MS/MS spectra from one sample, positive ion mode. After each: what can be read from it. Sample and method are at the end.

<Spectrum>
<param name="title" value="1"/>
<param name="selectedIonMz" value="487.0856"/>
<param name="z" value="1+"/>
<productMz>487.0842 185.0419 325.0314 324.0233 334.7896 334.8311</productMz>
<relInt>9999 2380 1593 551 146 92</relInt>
<ion>"C21H20NaO12+ (precursor)" "C6H10NaO5+" "C15H10NaO7+" "C15H9NaO7+•" "" ""</ion>
</Spectrum>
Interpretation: Tentatively Hyperoside, O=c1c(OC2OC(CO)C(O)C(O)C2O)c(-c2ccc(O)c(O)c2)oc2cc(O)cc(O)c12 or a related isomer (C21H20O12, [M+Na]+). Likely class: Flavonoids. Retention 4.5 min.
Possible structures for C21H20O12 [M+Na]+ (probability): 0.65 Hyperoside, O=c1c(OC2OC(CO)C(O)C(O)C2O)c(-c2ccc(O)c(O)c2)oc2cc(O)cc(O)c12; 0.08 Isoquercitroside, O=c1c(OC2OC(C(O)CO)C(O)C2O)c(-c2ccc(O)c(O)c2)oc2cc(O)cc(O)c12; 0.27 other

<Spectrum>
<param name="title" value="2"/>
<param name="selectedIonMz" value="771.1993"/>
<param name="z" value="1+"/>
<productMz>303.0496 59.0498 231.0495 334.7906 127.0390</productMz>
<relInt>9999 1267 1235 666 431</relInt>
<ion>"C15H11O7+" "C3H7O+" "C9H11O7+" "" "C6H7O3+"</ion>
</Spectrum>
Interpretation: Tentative composition C33H39O21+. Retention 4.5 min.
Possible structures for C33H38O21 [M+H]+ (probability): 0.17 CC(O)(CC(=O)O)CC(=O)OCC1OC(Oc2cc3oc(-c4ccc(O)c(O)c4)cc(=O)c3c(O)c2OC2OC(CO)C(O)C(O)C2O)C(O)C(O)C1O; 0.83 other

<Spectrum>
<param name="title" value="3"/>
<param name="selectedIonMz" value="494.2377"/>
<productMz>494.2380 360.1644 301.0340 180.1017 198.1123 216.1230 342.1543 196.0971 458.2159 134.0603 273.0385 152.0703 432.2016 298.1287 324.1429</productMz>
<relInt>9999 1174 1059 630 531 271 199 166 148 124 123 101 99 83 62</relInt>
<ion>"C25H36NO9+ (precursor)" "C16H26NO8+" "" "C10H14NO2+" "C10H16NO3+" "C10H18NO4+" "C16H24NO7+" "C10H14NO3+" "C25H32NO7+" "" "" "C8H10NO2+" "C23H30NO7+" "C14H20NO6+" "C16H22NO6+"</ion>
</Spectrum>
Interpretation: Ion formula C25H36NO9+; adduct and structure open. This scan alone may not settle the call. Retention 4.6 min.

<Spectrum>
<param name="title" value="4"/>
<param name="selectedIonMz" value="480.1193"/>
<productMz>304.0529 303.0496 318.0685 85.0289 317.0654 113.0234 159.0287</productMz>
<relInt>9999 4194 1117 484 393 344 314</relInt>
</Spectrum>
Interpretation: Precursor loses C6H10O5 to 318.0685. Formula candidates: C27H18N3O6+, score 0.11; C18H26NO12S+, score 0.11. Retention 4.6 min.

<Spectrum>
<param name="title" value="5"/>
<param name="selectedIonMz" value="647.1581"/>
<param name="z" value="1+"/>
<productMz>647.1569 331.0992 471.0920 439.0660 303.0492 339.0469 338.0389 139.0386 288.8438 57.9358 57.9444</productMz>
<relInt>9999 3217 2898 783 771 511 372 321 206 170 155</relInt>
<ion>"C28H32NaO16+ (precursor)" "C12H20NaO9+" "" "C20H16NaO10+" "" "C16H12NaO7+" "C16H11NaO7+•" "C7H7O3+" "" "" ""</ion>
</Spectrum>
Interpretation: C28H32NaO16+; most likely C28H32O16 as [M+Na]+. No structure assigned. Likely class: Flavonoids. Retention 4.6 min.
Possible structures for C28H32O16 [M+Na]+ (probability): 0.10 Isorhamnetin 3-O-neohesperidoside, COc1cc(-c2oc3cc(O)cc(O)c3c(=O)c2OC2OC(CO)C(O)C(O)C2OC2OC(C)C(O)C(O)C2O)ccc1O; 0.07 COc1cc(-c2oc3cc(OC4OC(COC5OC(C)C(O)C(O)C5O)C(O)C(O)C4O)cc(O)c3c(=O)c2O)ccc1O; 0.04 COc1cc(-c2oc3cc(O)cc(O)c3c(=O)c2OC2OC(CO)C(OC3OC(C)C(O)C(O)C3O)C(O)C2O)ccc1O; 0.03 isorhamnetin-3-O-rutinoside, COc1cc(-c2oc3cc(O)cc(O)c3c(=O)c2OC2OC(COC3OC(C)C(O)C(O)C3O)C(O)C(O)C2O)ccc1O; 0.76 other

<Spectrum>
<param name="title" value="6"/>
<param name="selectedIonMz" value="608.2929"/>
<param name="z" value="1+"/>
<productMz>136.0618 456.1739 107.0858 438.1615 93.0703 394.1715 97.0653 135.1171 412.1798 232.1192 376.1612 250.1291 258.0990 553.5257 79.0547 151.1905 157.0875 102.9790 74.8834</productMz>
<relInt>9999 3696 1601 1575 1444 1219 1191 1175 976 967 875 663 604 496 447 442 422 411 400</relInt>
<ion>"" "C17H30NO13+" "C8H11+" "C17H28NO12+" "C7H9+" "C16H28NO10+" "C6H9O+" "C10H15+" "C16H30NO11+" "C10H18NO5+" "C16H26NO9+" "C10H20NO6+" "" "" "C6H7+" "" "" "" ""</ion>
</Spectrum>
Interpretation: Tentative composition C27H46NO14+. This scan alone may not settle the call. Retention 4.6 min.

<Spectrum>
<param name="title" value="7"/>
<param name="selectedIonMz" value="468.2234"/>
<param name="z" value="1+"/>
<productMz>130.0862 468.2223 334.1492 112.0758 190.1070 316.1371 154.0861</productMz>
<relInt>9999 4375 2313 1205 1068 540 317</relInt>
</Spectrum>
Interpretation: Formula candidates: C23H34NO9+, score 0.86; C24H38NO4S2+, score 0.12. Under C23H34NO9+: fragments: 334.1492 C14H24NO8+, 190.1070 C8H16NO4+. Retention 4.7 min.

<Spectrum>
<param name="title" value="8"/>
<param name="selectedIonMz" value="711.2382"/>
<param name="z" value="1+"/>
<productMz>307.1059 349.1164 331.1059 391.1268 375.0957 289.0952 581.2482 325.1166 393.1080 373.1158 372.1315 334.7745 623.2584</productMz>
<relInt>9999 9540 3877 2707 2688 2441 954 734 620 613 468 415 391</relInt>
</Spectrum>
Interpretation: Tentative composition C31H42NaO17+. What was isolated is the M+2 isotope of that ion. Retention 4.7 min.

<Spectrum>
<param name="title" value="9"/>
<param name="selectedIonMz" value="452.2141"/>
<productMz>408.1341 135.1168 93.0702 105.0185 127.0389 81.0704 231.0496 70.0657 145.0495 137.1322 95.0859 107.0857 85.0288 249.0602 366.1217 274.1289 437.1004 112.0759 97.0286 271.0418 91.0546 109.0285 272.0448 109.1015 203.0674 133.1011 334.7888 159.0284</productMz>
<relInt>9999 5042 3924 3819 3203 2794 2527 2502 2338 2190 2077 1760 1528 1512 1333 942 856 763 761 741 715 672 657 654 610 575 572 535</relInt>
<ion>"" "C10H15+" "C7H9+" "C3H5O4+" "C6H7O3+" "C6H9+" "C9H11O7+" "" "C6H9O4+" "C10H17+" "C7H11+" "C8H11+" "C4H5O2+" "C9H13O8+" "" "C12H20NO6+" "" "" "C5H5O2+" "" "C7H7+" "C6H5O2+" "" "C8H13+" "" "C10H13+" "" "C6H7O5+"</ion>
</Spectrum>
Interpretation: Ion formula C19H34NO11+; adduct and structure open. Retention 4.8 min.

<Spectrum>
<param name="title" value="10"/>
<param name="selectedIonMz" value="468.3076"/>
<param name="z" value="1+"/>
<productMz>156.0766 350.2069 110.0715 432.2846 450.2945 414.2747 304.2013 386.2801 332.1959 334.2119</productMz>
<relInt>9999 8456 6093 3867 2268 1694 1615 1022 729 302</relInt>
<ion>"C6H10N3O2+" "C18H28N3O4+" "C5H8N3+" "C24H38N3O4+" "C24H40N3O5+" "C24H36N3O3+" "C17H26N3O2+" "C23H36N3O2+" "" ""</ion>
</Spectrum>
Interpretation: C24H42N3O6+; most likely C24H41N3O6 as [M+H]+. No structure assigned. Retention 4.8 min.

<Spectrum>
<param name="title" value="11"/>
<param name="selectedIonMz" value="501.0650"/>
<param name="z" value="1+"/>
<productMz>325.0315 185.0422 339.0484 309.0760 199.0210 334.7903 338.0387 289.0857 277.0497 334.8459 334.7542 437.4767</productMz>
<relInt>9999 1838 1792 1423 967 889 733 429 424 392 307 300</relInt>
<ion>"C15H10NaO7+" "C6H10NaO5+" "C16H12NaO7+" "C18H13O5+" "C6H8NaO6+" "" "" "" "C17H9O4+" "" "" ""</ion>
</Spectrum>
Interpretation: [M+Na]+ of C21H18O13; probably Quercetin-3-O-glucuronide, O=C(O)C1OC(Oc2c(-c3ccc(O)c(O)c3)oc3cc(O)cc(O)c3c2=O)C(O)C(O)C1O or a near isomer. Likely class: Flavonoids. Retention 4.8 min.
Possible structures for C21H18O13 [M+Na]+ (probability): 0.70 Quercetin-3-O-glucuronide, O=C(O)C1OC(Oc2c(-c3ccc(O)c(O)c3)oc3cc(O)cc(O)c3c2=O)C(O)C(O)C1O; 0.30 other

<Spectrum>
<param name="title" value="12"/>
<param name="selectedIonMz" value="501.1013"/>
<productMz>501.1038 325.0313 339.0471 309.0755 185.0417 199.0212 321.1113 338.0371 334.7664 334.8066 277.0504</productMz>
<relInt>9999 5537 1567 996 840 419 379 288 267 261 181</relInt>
<ion>"C22H22NaO12+ (precursor)" "C15H10NaO7+" "C16H12NaO7+" "C18H13O5+" "C6H10NaO5+" "C6H8NaO6+" "" "" "" "" ""</ion>
</Spectrum>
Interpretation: Tentatively Isorhamnetin-3-O-glucoside, COc1cc(-c2oc3cc(O)cc(O)c3c(=O)c2OC2OC(CO)C(O)C(O)C2O)ccc1O or a related isomer (C22H22O12, [M+Na]+). Retention 4.8 min.
Possible structures for C22H22O12 [M+Na]+ (probability): 0.05 Rhamnetin 3-galactoside, COc1cc(O)c2c(=O)c(OC3OC(CO)C(O)C(O)C3O)c(-c3ccc(O)c(O)c3)oc2c1; 0.04 Isorhamnetin-3-O-glucoside, COc1cc(-c2oc3cc(O)cc(O)c3c(=O)c2OC2OC(CO)C(O)C(O)C2O)ccc1O; 0.04 Nepitrin, COc1c(OC2OC(CO)C(O)C(O)C2O)cc2oc(-c3ccc(O)c(O)c3)cc(=O)c2c1O; 0.87 other

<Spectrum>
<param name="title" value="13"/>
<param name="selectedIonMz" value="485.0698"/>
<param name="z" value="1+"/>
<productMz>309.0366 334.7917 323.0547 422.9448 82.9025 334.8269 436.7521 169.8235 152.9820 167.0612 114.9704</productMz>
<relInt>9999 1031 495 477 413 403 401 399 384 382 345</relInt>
<ion>"C15H10NaO6+" "" "C18H11O6+" "" "" "" "" "" "" "" ""</ion>
</Spectrum>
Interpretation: Tentatively Kaempferol 3-glucuronide, O=C(O)C1OC(Oc2c(-c3ccc(O)cc3)oc3cc(O)cc(O)c3c2=O)C(O)C(O)C1O or a related isomer (C21H18O12, [M+Na]+). This scan alone may not settle the call. Retention 4.9 min.

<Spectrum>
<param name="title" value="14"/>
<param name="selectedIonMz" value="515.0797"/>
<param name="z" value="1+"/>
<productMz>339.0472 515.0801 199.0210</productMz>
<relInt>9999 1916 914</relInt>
<ion>"C16H12NaO7+" "C22H20NaO13+ (precursor)" "C6H8NaO6+"</ion>
</Spectrum>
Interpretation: Tentatively COc1cc(-c2oc3cc(O)cc(O)c3c(=O)c2OC2OC(C(=O)O)C(O)C(O)C2O)ccc1O or a related isomer (C22H20O13, [M+Na]+). Retention 4.9 min.

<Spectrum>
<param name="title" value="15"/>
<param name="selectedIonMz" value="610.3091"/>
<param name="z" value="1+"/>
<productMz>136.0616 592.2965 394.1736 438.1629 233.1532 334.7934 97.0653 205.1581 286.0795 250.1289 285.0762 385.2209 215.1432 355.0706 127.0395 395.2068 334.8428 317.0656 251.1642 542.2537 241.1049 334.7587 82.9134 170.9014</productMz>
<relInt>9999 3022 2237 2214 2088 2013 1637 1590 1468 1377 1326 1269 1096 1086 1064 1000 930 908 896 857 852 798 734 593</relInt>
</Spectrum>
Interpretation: Tentative composition C27H48NO14+. This scan alone may not settle the call. Retention 4.9 min.

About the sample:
Sample origin: Anethum foeniculum
Instrument: Orbitrap Fusion
Sample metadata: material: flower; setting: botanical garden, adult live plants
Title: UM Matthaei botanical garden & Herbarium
